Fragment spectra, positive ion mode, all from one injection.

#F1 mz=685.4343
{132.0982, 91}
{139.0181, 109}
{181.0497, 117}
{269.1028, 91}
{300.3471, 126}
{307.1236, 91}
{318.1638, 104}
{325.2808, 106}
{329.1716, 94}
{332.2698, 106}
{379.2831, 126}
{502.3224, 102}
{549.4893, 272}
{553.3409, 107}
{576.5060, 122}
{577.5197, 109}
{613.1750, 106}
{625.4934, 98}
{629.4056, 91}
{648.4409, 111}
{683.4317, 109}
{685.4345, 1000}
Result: Ion formula C42H63NaO4P+; adduct and structure open. Another ion of the same compound would help confirm this. RT 8.7 min.

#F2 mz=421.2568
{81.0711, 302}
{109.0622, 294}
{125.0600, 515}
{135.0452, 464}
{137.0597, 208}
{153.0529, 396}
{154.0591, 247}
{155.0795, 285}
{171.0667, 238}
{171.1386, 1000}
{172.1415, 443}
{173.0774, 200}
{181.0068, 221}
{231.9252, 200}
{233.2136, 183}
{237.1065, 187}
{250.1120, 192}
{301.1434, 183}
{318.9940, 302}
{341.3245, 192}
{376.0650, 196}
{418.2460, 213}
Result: Small ions: 171.1386 C10H19O2+, 125.0600 C7H9O2+. No formula scored well. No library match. RT 8.7 min.

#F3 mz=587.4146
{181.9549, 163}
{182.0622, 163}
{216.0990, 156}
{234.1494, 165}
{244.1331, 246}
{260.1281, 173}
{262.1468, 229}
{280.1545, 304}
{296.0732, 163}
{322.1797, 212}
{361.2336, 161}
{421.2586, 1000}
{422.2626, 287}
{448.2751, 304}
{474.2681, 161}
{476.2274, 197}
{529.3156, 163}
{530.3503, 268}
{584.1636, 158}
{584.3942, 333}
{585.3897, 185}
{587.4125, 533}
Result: No formula scored well. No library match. RT 8.9 min.

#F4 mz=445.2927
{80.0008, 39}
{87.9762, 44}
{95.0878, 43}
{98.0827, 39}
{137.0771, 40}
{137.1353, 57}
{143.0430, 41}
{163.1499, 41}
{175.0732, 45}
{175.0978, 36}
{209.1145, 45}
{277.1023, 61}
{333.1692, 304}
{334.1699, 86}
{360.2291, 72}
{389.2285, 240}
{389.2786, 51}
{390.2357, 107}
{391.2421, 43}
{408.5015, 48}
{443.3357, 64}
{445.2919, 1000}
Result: Tentative composition C25H42NaO5+. Another ion of the same compound would help confirm this. RT 9.0 min.

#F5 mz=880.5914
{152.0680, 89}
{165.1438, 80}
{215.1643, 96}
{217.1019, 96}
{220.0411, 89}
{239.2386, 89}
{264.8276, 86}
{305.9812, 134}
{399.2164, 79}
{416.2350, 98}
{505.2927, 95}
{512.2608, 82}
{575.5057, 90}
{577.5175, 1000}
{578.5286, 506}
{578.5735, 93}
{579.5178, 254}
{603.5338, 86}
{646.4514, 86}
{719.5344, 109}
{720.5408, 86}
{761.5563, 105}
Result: Tentative composition C45H87NO13P+. RT 9.1 min.
Assigned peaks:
  215.1643 C12H23O3+
  217.1019 C17H13+
  399.2164 C24H31O5+
  505.2927 C25H46O8P+
  512.2608 C22H43NO10P+
  575.5057 C37H67O4+
  577.5175 C37H69O4+
  578.5286 C33H73NO4P+
  603.5338 C39H71O4+
  646.4514 C34H64NO10+
  719.5344 C43H76O6P+
  720.5408 C42H74NO8+
  761.5563 C38H82O12P+

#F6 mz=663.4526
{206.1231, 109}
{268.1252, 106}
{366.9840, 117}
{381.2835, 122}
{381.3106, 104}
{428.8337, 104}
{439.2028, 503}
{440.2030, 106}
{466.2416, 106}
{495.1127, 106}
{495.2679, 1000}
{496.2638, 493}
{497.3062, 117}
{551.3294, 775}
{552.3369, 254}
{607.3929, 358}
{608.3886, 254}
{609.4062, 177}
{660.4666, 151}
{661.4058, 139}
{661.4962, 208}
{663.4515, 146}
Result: [M+H]+ of C42H63O4P; a weak lead is Tris(2,4-di-tert-butylphenyl)phosphate, CC(C)(C)c1ccc(OP(=O)(Oc2ccc(C(C)(C)C)cc2C(C)(C)C)Oc2ccc(C(C)(C)C)cc2C(C)(C)C)c(C(C)(C)C)c1 or something close to it. RT 9.2 min.
Assigned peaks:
  381.3106 C20H46O4P+
  439.2028 C26H32O4P+
  495.2679 C30H40O4P+
  551.3294 C34H48O4P+
  607.3929 C38H56O4P+ (C4H8 lost)
  609.4062 C38H58O4P+ (C4H6 lost)
  663.4515 C42H64O4P+ precursor
Chance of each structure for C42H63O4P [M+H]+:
  Tris(2,4-di-tert-butylphenyl)phosphate, CC(C)(C)c1ccc(OP(=O)(Oc2ccc(C(C)(C)C)cc2C(C)(C)C)Oc2ccc(C(C)(C)C)cc2C(C)(C)C)c(C(C)(C)C)c1, p=0.43
  tris(2,6-ditert-butylphenyl) phosphate, CC(C)(C)c1cccc(C(C)(C)C)c1OP(=O)(Oc1c(C(C)(C)C)cccc1C(C)(C)C)Oc1c(C(C)(C)C)cccc1C(C)(C)C, p=0.08
  tris(2,3-ditert-butylphenyl) phosphate, CC(C)(C)c1cccc(OP(=O)(Oc2cccc(C(C)(C)C)c2C(C)(C)C)Oc2cccc(C(C)(C)C)c2C(C)(C)C)c1C(C)(C)C, p=0.04
  tris(2,5-ditert-butylphenyl) phosphate, CC(C)(C)c1ccc(C(C)(C)C)c(OP(=O)(Oc2cc(C(C)(C)C)ccc2C(C)(C)C)Oc2cc(C(C)(C)C)ccc2C(C)(C)C)c1, p=0.03
  none of these, p=0.42

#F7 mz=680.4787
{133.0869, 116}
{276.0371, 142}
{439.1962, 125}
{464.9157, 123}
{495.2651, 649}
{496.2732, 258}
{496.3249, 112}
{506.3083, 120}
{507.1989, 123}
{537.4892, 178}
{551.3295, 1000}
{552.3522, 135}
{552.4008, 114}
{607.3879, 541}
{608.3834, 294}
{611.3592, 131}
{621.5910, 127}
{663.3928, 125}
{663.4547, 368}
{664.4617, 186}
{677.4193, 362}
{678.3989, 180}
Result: Tentative composition C42H67NO4P+. RT 9.3 min.
Assigned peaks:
  495.2651 C30H40O4P+
  551.3295 C34H48O4P+
  607.3879 C38H56O4P+ (C4H11N lost)
  608.3834 C37H55NO4P+ (C5H12 lost)
  663.4547 C42H64O4P+ (NH3 lost)

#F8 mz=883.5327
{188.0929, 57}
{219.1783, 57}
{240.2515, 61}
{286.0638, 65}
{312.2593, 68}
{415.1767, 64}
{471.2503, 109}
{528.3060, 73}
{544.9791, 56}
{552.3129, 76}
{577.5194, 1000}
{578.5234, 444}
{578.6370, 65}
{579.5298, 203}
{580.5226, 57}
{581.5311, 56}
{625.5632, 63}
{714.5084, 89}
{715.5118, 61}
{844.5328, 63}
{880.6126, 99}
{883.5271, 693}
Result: Tentative composition C45H81NaO13P+. Another ion of the same compound would help confirm this. RT 9.5 min.
Assigned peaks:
  581.5311 C40H69O2+
  883.5271 C45H81NaO13P+ precursor

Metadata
Species named by the depositors: Homo sapiens
MS platform: maXis
Preparation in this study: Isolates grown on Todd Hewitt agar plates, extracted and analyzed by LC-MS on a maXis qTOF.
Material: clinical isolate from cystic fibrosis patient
Medium: Todd Hewitt agar
Title: CF Strains Todd Hewitt Agar
Keywords: Cystic fibrosis, bacterial isolates
